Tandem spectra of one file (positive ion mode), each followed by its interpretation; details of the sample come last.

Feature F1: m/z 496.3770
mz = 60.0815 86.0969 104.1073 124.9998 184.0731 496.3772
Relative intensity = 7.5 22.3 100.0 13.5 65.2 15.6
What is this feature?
Tentatively the lipid LPC O-17:0 (C25H54NO6P, [M+H]+). (p = 0.58). tR 5.0 min.
Fragment ions: 496.3772 = precursor; 184.0731 = C5H15NO4P+; 124.9998 = C2H6O4P+; 104.1073 = C5H14NO+; 86.0969 = C5H12N+; 60.0815 = C3H10N+

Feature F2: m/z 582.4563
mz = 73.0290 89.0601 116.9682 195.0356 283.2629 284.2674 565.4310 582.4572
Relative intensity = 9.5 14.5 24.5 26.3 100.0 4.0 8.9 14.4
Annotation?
Composition C30H64NO9+; not identified further. tR 5.3 min.

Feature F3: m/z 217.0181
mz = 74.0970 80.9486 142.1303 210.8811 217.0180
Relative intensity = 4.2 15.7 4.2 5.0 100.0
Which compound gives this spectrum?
Reads as inorganic or metal-containing ion. (p = 0.65). tR 5.5 min.

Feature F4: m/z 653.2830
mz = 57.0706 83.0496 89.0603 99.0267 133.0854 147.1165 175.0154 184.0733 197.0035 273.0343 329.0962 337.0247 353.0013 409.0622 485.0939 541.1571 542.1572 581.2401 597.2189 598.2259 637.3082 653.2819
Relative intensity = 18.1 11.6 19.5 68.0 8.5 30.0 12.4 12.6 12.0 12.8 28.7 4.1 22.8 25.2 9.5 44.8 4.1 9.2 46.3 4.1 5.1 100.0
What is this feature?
Low-mass fragments fit 89.0603 C4H9O2+, 83.0496 C5H7O+. No formula scored well. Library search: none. tR 5.3 min.

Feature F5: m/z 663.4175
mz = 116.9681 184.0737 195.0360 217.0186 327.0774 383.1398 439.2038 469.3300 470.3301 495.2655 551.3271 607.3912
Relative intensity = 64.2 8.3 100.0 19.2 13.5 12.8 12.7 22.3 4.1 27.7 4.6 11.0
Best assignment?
Best ion formula, uncertain: C32H55N8O7+. This spectrum alone may not be enough to confirm it. tR 6.2 min.

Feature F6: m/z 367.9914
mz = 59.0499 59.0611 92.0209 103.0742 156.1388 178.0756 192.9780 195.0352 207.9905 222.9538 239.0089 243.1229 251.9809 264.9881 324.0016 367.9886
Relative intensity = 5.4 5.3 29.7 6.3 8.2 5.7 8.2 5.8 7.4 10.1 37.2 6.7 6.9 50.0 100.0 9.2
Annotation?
Likely iron adduct ion: FeC9H14NO11+. (p = 0.81). tR 5.6 min.

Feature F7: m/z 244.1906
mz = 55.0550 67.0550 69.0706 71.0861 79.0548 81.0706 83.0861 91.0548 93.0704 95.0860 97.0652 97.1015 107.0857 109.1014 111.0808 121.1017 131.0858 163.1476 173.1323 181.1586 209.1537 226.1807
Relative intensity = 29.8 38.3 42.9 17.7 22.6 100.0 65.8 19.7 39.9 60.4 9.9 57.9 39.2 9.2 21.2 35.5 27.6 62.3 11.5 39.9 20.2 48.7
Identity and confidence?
Likely formula C13H25NO3 ([M+H]+, ion C13H26NO3+). (p = 0.81). tR 5.4 min.
Fragment ions: 226.1807 = C13H24NO2+ loss of H2O; 209.1537 = C13H21O2+ loss of H2O + NH3; 181.1586 = C12H21O+ loss of CH5NO2; 173.1323 = C13H17+ loss of H9NO3; 131.0858 = C10H11+ loss of C3H15NO3; 121.1017 = C9H13+ loss of C4H13NO3; 111.0808 = C7H11O+ loss of C6H15NO2; 109.1014 = C8H13+ loss of C5H13NO3; 107.0857 = C8H11+ loss of C5H15NO3; 97.1015 = C7H13+ loss of C6H13NO3; 97.0652 = C6H9O+ loss of C7H17NO2; 95.0860 = C7H11+ loss of C6H15NO3; 93.0704 = C7H9+ loss of C6H17NO3; 91.0548 = C7H7+ loss of C6H19NO3; 83.0861 = C6H11+ loss of C7H15NO3; 81.0706 = C6H9+ loss of C7H17NO3; 79.0548 = C6H7+ loss of C7H19NO3; 71.0861 = C5H11+ loss of C8H15NO3; 69.0706 = C5H9+ loss of C8H17NO3; 67.0550 = C5H7+ loss of C8H19NO3; 55.0550 = C4H7+ loss of C9H19NO3
Candidates for C13H25NO3 [M+H]+, with the chance of each: 18% 13-amino-13-oxotridecanoic acid, NC(=O)CCCCCCCCCCCC(=O)O (in silico); 82% none of these

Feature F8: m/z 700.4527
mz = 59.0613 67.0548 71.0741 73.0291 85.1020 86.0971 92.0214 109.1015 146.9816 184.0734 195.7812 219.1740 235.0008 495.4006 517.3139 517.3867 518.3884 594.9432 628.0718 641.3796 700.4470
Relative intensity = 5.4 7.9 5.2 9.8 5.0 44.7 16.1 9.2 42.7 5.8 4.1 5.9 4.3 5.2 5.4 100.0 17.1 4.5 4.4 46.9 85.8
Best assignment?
Low-mass fragments fit 109.1015 C8H13+, 86.0971 C5H12N+, 73.0291 C3H5O2+, 67.0548 C5H7+. No formula scored well. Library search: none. tR 5.8 min.

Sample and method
MS platform: Q-Exactive MS
Study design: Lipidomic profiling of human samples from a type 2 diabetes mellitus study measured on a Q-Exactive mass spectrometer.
Sample: run type: pooled QC
Study: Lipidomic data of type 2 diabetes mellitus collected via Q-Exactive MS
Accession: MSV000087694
